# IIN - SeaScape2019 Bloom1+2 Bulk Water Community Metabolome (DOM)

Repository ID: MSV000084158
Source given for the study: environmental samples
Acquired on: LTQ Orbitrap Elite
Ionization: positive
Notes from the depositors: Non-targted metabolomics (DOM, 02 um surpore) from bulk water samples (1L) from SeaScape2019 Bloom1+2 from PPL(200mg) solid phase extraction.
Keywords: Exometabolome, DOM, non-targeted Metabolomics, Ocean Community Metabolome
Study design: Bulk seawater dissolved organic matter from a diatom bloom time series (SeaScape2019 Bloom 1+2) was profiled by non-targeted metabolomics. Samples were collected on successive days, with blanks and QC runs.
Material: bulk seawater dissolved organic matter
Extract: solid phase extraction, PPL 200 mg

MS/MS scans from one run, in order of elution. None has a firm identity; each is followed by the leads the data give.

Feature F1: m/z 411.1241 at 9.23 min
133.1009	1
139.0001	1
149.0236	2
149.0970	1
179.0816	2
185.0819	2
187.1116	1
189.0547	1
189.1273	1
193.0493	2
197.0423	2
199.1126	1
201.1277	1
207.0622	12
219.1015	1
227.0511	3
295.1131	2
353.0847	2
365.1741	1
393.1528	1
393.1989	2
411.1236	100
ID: Ion formula probably C17H24NaO10+. Confidence 0.53.
Assigned peaks: 133.1009 = C10H13+ | 139.0001 = C4H4NaO4+ | 149.0236 = C8H5O3+ | 187.1116 = C13H15O+ | 189.0547 = C11H9O3+ | 189.1273 = C13H17O+ | 193.0493 = C10H9O4+ | 207.0622 = C9H12NaO4+ | 219.1015 = C13H15O3+ | 227.0511 = C8H12NaO6+ | 295.1131 = C13H20NaO6+ | 411.1236 = C17H24NaO10+ (precursor)

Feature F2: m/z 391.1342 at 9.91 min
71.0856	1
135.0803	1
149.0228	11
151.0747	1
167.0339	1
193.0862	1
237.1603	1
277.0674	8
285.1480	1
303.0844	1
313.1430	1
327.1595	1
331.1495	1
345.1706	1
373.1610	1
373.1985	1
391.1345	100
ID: C18H24NaO8+; most likely C18H24O8 as [M+Na]+. No structure assigned. Confidence 0.71.
Assigned peaks: 71.0856 = C5H11+ | 135.0803 = C9H11O+ | 149.0228 = C8H5O3+ | 151.0747 = C9H11O2+ | 167.0339 = C8H7O4+ | 277.0674 = C12H14NaO6+ | 303.0844 = C16H15O6+ (C2H9NaO2 lost) | 391.1345 = C18H24NaO8+ (precursor)

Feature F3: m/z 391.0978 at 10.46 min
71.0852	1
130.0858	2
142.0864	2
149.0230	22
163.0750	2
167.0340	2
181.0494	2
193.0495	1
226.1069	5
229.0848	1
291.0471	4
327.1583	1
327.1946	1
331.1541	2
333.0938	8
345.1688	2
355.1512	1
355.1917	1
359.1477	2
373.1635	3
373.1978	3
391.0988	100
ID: C17H20NaO9+; most likely C17H20O9 as [M+Na]+. No structure assigned. Class: Benzene and substituted derivatives. This ion alone may not settle the call. Confidence 0.72.
Assigned peaks: 71.0852 = C5H11+ | 149.0230 = C8H5O3+ | 163.0750 = C10H11O2+ | 167.0340 = C8H7O4+ | 181.0494 = C9H9O4+ | 193.0495 = C10H9O4+ | 229.0848 = C14H13O3+ | 291.0471 = C12H12NaO7+ | 333.0938 = C15H18NaO7+ (C2H2O2 lost) | 391.0988 = C17H20NaO9+ (precursor)

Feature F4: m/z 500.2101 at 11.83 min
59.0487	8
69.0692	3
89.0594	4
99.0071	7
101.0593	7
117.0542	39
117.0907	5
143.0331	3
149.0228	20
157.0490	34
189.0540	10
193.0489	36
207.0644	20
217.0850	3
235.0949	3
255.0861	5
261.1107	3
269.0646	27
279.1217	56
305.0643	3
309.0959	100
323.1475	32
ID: C23H34NO11+; most likely C23H30O11 as [M+NH4]+. No structure assigned. Confidence 0.82.
Assigned peaks: 59.0487 = C3H7O+ | 99.0071 = C4H3O3+ | 101.0593 = C5H9O2+ | 117.0542 = C5H9O3+ | 117.0907 = C6H13O2+ | 149.0228 = C8H5O3+ | 157.0490 = C7H9O4+ | 189.0540 = C11H9O3+ | 193.0489 = C10H9O4+ | 207.0644 = C11H11O4+ | 255.0861 = C12H15O6+ | 269.0646 = C12H13O7+ | 279.1217 = C15H19O5+ | 309.0959 = C15H17O7+ | 323.1475 = C17H23O6+

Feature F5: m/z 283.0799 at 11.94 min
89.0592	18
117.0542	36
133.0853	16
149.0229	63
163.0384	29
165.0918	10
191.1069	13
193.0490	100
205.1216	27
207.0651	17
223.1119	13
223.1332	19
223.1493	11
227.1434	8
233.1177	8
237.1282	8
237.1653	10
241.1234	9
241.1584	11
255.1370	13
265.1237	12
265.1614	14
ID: C13H15O7+; most likely C13H14O7 as [M+H]+. No structure assigned. Confidence 0.77.
Assigned peaks: 89.0592 = C4H9O2+ | 117.0542 = C5H9O3+ | 149.0229 = C8H5O3+ | 163.0384 = C9H7O3+ | 193.0490 = C10H9O4+ (C3H6O3 lost) | 207.0651 = C11H11O4+ (C2H4O3 lost)

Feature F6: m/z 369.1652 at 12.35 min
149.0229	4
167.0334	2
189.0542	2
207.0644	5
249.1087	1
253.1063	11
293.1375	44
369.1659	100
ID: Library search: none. Tentative formulas, best first: C20H26NaO5+, score 0.21.

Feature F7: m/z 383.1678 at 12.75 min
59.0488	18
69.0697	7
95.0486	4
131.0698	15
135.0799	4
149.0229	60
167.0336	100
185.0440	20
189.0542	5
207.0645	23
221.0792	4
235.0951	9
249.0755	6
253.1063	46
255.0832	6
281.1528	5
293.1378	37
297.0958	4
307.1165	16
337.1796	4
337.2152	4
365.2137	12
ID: C19H27O8+; most likely C19H26O8 as [M+H]+. No structure assigned. Class: Benzene and substituted derivatives. Confidence 0.72.
Assigned peaks: 59.0488 = C3H7O+ | 69.0697 = C5H9+ | 95.0486 = C6H7O+ | 131.0698 = C6H11O3+ | 135.0799 = C9H11O+ | 149.0229 = C8H5O3+ | 167.0336 = C8H7O4+ | 185.0440 = C8H9O5+ | 189.0542 = C11H9O3+ | 207.0645 = C11H11O4+ | 221.0792 = C12H13O4+ | 235.0951 = C13H15O4+ | 249.0755 = C13H13O5+ | 253.1063 = C13H17O5+ | 293.1378 = C16H21O5+ (C3H6O3 lost) | 297.0958 = C14H17O7+ (C5H10O lost) | 307.1165 = C16H19O6+ (C3H8O2 lost)

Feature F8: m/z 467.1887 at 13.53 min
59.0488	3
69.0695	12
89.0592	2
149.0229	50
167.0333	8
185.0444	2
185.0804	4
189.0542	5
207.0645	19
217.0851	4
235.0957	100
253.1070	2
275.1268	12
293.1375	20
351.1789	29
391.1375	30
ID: C23H31O10+; most likely C23H30O10 as [M+H]+. No structure assigned. Confidence 0.77.
Assigned peaks: 69.0695 = C5H9+ | 149.0229 = C8H5O3+ | 167.0333 = C8H7O4+ | 185.0804 = C9H13O4+ | 189.0542 = C11H9O3+ | 207.0645 = C11H11O4+ | 217.0851 = C13H13O3+ | 235.0957 = C13H15O4+ | 275.1268 = C16H19O4+ | 293.1375 = C16H21O5+ | 351.1789 = C19H27O6+ | 391.1375 = C20H23O8+ (C3H8O2 lost)

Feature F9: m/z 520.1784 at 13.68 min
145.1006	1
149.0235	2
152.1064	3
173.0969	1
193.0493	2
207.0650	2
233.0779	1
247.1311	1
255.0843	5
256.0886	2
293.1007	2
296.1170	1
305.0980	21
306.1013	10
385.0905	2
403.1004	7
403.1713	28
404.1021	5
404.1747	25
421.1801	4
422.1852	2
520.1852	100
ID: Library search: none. No confident formula. Low-mass fragments fit 152.1064 C9H14NO+, 145.1006 C11H13+.

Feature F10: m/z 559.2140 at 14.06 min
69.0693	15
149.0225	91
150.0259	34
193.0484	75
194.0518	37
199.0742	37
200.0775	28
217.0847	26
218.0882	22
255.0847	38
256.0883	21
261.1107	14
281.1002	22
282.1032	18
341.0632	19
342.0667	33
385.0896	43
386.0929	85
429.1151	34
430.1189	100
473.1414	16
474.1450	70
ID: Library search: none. No confident formula. Low-mass fragments fit 149.0225 C8H5O3+, 69.0693 C5H9+. Possible markers: 149.0225 (phthalate).

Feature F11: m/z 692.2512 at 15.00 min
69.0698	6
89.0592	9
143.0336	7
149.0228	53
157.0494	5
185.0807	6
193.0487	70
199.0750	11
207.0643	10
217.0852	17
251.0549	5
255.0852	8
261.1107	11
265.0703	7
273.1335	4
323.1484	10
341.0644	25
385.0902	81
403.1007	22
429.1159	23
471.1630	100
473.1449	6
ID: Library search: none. Tentative formulas, best first: C33H42NO15+, score 0.63. Assuming C33H42NO15+: peaks explained: 471.1630 C25H27O9+, 429.1159 C22H21O9+, 403.1007 C20H19O9+, 385.0902 C20H17O8+, 341.0644 C18H13O7+, 323.1484 C17H23O6+, 265.0703 C13H13O6+, 261.1107 C15H17O4+, 255.0852 C12H15O6+, 251.0549 C12H11O6+, 217.0852 C13H13O3+, 207.0643 C11H11O4+, 199.0750 C13H11O2+, 193.0487 C10H9O4+, 185.0807 C9H13O4+, 157.0494 C7H9O4+, 149.0228 C8H5O3+, 143.0336 C6H7O4+, 89.0592 C4H9O2+, 69.0698 C5H9+.

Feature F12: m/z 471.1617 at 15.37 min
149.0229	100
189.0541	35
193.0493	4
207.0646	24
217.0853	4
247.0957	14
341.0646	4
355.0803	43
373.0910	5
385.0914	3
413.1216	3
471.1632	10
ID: Ion formula probably C25H27O9+. Confidence 0.67.
Assigned peaks: 149.0229 = C8H5O3+ | 189.0541 = C11H9O3+ | 207.0646 = C11H11O4+ | 217.0853 = C13H13O3+ | 247.0957 = C14H15O4+ | 341.0646 = C18H13O7+ | 355.0803 = C19H15O7+ | 373.0910 = C19H17O8+ (C6H10O lost) | 471.1632 = C25H27O9+ (precursor)

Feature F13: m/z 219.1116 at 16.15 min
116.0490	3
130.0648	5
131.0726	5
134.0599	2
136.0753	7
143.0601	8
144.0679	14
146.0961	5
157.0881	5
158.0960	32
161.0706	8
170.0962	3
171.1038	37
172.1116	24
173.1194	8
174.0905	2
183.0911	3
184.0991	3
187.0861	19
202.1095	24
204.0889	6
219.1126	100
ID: C12H15N2O2+; most likely C12H14N2O2 as [M+H]+. No structure assigned. Confidence 0.94.
Assigned peaks: 116.0490 = C8H6N+ | 130.0648 = C9H8N+ (C3H7NO2 lost) | 131.0726 = C9H9N+• | 134.0599 = C8H8NO+ (C4H7NO lost) | 136.0753 = C8H10NO+ (C4H5NO lost) | 143.0601 = C9H7N2+ (C3H8O2 lost) | 144.0679 = C9H8N2+• | 146.0961 = C10H12N+ (C2H3NO2 lost) | 157.0881 = C11H11N+• | 158.0960 = C11H12N+ (CH3NO2 lost) | 161.0706 = C9H9N2O+ (C3H6O lost) | 174.0905 = C11H12NO+ (CH3NO lost) | 183.0911 = C12H11N2+ (2 H2O lost) | 187.0861 = C11H11N2O+ (CH4O lost) | 202.1095 = C12H14N2O+• | 204.0889 = C11H12N2O2+• | 219.1126 = C12H15N2O2+ (precursor)

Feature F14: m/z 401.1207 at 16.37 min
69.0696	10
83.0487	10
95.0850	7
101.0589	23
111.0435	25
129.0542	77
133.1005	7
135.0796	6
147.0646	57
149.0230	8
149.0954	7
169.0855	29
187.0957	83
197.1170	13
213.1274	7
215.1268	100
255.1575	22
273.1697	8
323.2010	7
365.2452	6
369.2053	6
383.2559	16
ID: Ion formula probably C21H21O8+. Confidence 0.81.
Assigned peaks: 69.0696 = C5H9+ | 83.0487 = C5H7O+ | 95.0850 = C7H11+ | 101.0589 = C5H9O2+ | 111.0435 = C6H7O2+ | 129.0542 = C6H9O3+ | 133.1005 = C10H13+ | 135.0796 = C9H11O+ | 147.0646 = C6H11O4+ | 149.0230 = C8H5O3+ | 149.0954 = C10H13O+ | 169.0855 = C9H13O3+ | 187.0957 = C9H15O4+ | 213.1274 = C15H17O+

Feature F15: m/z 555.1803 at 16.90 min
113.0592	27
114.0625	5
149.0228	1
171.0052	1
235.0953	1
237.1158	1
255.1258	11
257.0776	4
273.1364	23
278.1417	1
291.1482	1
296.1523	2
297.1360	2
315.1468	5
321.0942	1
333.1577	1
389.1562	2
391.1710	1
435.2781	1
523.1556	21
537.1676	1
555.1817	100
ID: C27H32NaO11+; most likely C27H32O11 as [M+Na]+. No structure assigned. A better scan would help confirm this. Confidence 0.81.
Assigned peaks: 113.0592 = C6H9O2+ | 235.0953 = C13H15O4+ | 257.0776 = C13H14NaO4+ | 389.1562 = C19H26NaO7+ | 391.1710 = C19H28NaO7+ | 523.1556 = C26H28NaO10+ (CH4O lost) | 555.1817 = C27H32NaO11+ (precursor)

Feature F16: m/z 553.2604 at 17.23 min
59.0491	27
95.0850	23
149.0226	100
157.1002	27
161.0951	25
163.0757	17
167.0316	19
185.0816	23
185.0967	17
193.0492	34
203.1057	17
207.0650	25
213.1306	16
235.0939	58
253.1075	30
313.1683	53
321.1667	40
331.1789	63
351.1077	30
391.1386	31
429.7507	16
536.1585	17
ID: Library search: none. No confident formula. Low-mass fragments fit 161.0951 C11H13O+, 157.1002 C12H13+, 95.0850 C7H11+, 59.0491 C3H7O+.

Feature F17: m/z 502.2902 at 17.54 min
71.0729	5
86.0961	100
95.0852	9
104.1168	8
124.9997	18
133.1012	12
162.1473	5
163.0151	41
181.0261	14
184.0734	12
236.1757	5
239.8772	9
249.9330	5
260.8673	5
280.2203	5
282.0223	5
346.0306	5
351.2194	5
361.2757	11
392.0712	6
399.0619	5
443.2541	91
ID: Ion formula probably C25H45NO7P+. Class: Glycerophospholipids. Confidence 0.80.
Assigned peaks: 86.0961 = C5H12N+ | 95.0852 = C7H11+ | 124.9997 = C2H6O4P+ | 133.1012 = C10H13+ | 162.1473 = C8H20NO2+ | 163.0151 = C5H8O4P+ | 181.0261 = C5H10O5P+ | 184.0734 = C5H15NO4P+ | 443.2541 = C23H40O6P+ (C2H5NO lost)

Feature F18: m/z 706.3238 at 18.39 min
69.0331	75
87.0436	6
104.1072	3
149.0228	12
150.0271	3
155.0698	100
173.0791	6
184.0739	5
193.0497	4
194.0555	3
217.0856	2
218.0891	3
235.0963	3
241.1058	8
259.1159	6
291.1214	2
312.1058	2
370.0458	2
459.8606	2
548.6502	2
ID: C32H52NO16+; most likely C32H48O16 as [M+NH4]+. No structure assigned. This ion alone may not settle the call. Confidence 0.82.
Assigned peaks: 69.0331 = C4H5O+ | 87.0436 = C4H7O2+ | 149.0228 = C8H5O3+ | 155.0698 = C8H11O3+ | 193.0497 = C10H9O4+ | 241.1058 = C12H17O5+ | 259.1159 = C12H19O6+

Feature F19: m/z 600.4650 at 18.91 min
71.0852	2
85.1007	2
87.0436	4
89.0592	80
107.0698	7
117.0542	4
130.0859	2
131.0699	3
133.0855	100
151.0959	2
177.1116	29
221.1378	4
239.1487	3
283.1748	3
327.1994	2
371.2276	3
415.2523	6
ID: [M+NH4]+ of C30H62O10; probably Polidocanol, CCCCCCCCCCCCOCCOCCOCCOCCOCCOCCOCCOCCOCCO or a near isomer. Class: Organooxygen compounds. Confidence 0.86.
Assigned peaks: 89.0592 = C4H9O2+ | 107.0698 = C4H11O3+ | 117.0542 = C5H9O3+ | 133.0855 = C6H13O3+ | 177.1116 = C8H17O4+ | 415.2523 = C18H39O10+
Structure candidates for C30H62O10 [M+NH4]+, most likely first: Polidocanol, CCCCCCCCCCCCOCCOCCOCCOCCOCCOCCOCCOCCOCCO: 86% | not listed: 14%

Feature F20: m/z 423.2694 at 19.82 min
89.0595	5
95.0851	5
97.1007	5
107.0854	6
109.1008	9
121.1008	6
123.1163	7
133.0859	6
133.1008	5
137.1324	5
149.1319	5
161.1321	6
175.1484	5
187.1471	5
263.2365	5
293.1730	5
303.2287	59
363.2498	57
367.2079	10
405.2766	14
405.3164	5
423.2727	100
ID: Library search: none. Tentative formulas, best first: C22H38F3O4+, score 0.18. Losses from the precursor: C4H8 to 367.2079, C2H4O2 to 363.2498. Low-mass fragments fit 161.1321 C12H17+, 149.1319 C11H17+, 137.1324 C10H17+, 133.1008 C10H13+, 133.0859 C6H13O3+, 123.1163 C9H15+, 121.1008 C9H13+, 109.1008 C8H13+, 107.0854 C8H11+, 97.1007 C7H13+, 95.0851 C7H11+, 89.0595 C4H9O2+.

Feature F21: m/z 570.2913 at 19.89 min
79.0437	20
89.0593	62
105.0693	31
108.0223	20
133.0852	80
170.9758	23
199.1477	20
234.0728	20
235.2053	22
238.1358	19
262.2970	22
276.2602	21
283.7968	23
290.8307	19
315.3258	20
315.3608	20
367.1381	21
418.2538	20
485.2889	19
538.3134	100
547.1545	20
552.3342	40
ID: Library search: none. No confident formula. Low-mass fragments fit 133.0852 C6H13O3+, 105.0693 C8H9+, 89.0593 C4H9O2+. Possible markers: 133.0852 (polyethylene glycol unit), 89.0593 (polyethylene glycol unit).

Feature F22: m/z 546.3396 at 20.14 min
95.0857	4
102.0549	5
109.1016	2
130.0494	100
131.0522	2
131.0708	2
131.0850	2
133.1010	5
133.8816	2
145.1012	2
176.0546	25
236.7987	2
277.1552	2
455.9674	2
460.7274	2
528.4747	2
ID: Ion formula probably C31H48NO7+. Confidence 0.81.
Assigned peaks: 102.0549 = C4H8NO2+ | 130.0494 = C5H8NO3+ | 133.1010 = C10H13+ | 176.0546 = C6H10NO5+
